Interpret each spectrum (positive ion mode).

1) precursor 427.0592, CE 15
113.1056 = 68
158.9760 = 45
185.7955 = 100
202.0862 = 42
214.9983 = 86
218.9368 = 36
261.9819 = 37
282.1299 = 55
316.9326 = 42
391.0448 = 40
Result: Unassigned. tR 16.0 min.

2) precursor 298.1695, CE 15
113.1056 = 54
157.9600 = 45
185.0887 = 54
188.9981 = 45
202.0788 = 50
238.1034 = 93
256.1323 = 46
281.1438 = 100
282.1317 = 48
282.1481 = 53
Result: Losses from the precursor: NH3 to 281.1438. tR 16.2 min.

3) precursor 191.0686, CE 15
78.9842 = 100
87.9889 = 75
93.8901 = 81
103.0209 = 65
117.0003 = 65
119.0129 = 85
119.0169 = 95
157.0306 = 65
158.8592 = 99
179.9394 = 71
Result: No confident match or formula. tR 16.5 min.

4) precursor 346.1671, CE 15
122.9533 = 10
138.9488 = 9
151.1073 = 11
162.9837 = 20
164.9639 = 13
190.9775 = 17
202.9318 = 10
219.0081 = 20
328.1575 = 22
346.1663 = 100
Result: Losses from the precursor: H2O to 328.1575. tR 16.4 min.

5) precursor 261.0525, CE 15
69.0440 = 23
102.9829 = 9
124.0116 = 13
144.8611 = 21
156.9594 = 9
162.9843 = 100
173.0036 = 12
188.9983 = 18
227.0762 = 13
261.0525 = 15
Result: Tentative formulas, best first: C9H13N2O5S+ 0.08. tR 16.5 min.

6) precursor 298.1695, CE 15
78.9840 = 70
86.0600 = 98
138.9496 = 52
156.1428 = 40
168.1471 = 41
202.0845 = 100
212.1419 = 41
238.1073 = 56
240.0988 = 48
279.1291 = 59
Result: No confident match or formula. tR 16.2 min.

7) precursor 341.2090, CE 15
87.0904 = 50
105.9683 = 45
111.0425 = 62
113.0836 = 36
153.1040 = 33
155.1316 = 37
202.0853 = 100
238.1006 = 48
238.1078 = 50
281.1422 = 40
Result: Unknown. tR 16.0 min.

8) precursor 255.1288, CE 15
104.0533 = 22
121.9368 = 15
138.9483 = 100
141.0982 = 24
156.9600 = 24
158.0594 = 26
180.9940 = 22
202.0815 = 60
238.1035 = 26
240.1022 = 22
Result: Losses from the precursor: NH3 to 238.1035. tR 16.1 min.

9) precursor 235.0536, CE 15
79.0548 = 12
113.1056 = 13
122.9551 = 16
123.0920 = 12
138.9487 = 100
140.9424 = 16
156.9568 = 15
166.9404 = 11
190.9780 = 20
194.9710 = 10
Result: No confident match or formula. tR 16.4 min.

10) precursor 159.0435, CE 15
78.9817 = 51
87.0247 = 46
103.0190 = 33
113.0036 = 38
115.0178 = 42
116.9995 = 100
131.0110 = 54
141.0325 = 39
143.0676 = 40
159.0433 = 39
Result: Losses from the precursor: H2O to 141.0325, C2H4 to 131.0110. tR 16.5 min.

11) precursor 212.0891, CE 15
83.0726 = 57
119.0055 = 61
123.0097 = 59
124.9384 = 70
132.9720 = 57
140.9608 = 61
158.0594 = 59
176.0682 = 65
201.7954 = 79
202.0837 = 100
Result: Losses from the precursor: 2 H2O to 176.0682. tR 16.1 min.

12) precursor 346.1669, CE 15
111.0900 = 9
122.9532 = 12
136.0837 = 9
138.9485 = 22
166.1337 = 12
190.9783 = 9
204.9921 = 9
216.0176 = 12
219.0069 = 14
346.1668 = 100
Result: No confident match or formula. tR 16.2 min.

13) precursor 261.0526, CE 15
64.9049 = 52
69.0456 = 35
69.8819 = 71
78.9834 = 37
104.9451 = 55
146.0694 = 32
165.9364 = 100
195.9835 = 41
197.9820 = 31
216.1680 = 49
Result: No annotation. tR 16.3 min.

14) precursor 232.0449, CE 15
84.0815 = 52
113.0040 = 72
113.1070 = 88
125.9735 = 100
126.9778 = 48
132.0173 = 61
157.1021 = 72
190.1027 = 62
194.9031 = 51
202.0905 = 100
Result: Unknown. tR 16.2 min.

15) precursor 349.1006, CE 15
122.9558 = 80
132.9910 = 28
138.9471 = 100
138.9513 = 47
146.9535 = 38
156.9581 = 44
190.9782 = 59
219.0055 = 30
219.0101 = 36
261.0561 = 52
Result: Not annotated. tR 16.4 min.

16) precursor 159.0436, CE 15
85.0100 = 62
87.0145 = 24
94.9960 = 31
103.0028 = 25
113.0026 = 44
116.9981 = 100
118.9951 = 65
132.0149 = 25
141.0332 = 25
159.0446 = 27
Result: Losses from the precursor: H2O to 141.0332, C2H6O to 113.0026. tR 16.2 min.

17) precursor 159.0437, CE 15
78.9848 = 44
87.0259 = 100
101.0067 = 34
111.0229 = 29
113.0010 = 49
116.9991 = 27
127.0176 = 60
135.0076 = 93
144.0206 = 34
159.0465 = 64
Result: Losses from the precursor: CH4O to 127.0176, C2H6O to 113.0010. tR 16.4 min.

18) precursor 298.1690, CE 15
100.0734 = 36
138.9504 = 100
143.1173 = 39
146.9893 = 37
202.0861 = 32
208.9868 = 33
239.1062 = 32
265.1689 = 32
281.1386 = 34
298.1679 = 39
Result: Not annotated. tR 16.3 min.

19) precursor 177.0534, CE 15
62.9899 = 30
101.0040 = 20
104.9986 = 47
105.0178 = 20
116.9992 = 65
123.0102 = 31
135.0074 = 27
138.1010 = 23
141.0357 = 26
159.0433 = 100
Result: Losses from the precursor: H2O to 159.0433, C3H6 to 135.0074. tR 16.4 min.

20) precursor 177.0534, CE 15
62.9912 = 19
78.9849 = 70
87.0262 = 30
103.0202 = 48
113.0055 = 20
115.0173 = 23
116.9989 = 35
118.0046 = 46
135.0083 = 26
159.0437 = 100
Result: Losses from the precursor: H2O to 159.0437. tR 16.4 min.

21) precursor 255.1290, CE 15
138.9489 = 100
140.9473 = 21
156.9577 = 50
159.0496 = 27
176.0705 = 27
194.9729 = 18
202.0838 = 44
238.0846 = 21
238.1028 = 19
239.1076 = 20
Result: Losses from the precursor: NH3 to 238.1028. tR 16.5 min.

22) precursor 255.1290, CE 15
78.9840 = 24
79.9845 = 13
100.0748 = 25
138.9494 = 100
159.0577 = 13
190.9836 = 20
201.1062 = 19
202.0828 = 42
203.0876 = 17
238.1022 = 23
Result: Losses from the precursor: NH3 to 238.1022. tR 16.3 min.

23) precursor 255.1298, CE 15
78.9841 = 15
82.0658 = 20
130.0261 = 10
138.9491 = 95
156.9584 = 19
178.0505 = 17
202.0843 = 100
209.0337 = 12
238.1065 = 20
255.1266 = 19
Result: Unknown. tR 16.0 min.

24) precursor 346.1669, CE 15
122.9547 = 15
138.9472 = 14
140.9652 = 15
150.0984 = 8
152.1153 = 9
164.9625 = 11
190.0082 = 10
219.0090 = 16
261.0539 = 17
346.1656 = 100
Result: No annotation. tR 16.2 min.

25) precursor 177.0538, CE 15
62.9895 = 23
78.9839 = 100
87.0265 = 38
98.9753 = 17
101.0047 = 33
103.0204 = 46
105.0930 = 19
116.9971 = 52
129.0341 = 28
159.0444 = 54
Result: Losses from the precursor: H2O to 159.0444. tR 16.2 min.

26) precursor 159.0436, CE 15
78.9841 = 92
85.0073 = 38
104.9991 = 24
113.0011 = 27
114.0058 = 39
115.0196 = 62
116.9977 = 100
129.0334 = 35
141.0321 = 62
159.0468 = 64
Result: Losses from the precursor: H2O to 141.0321, CH2O to 129.0334, C3H6 to 116.9977, C2H6O to 113.0011. tR 16.0 min.

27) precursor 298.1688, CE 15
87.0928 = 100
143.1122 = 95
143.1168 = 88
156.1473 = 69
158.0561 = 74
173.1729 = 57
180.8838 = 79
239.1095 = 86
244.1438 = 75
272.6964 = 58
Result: Unknown. tR 16.0 min.

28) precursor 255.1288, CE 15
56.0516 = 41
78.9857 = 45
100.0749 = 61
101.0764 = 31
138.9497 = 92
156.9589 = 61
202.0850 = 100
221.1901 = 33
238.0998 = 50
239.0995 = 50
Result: Losses from the precursor: NH3 to 238.0998. tR 16.2 min.

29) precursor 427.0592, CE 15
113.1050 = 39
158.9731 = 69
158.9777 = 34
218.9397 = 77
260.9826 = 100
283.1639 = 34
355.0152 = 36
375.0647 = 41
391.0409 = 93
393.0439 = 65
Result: Losses from the precursor: 2 H2O to 391.0409. tR 16.0 min.

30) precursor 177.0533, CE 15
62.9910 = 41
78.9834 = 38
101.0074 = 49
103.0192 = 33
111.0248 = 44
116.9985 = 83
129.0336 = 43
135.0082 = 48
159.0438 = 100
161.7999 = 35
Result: Losses from the precursor: H2O to 159.0438. tR 16.0 min.

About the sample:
MS platform: Waters SYNAPT G2-S
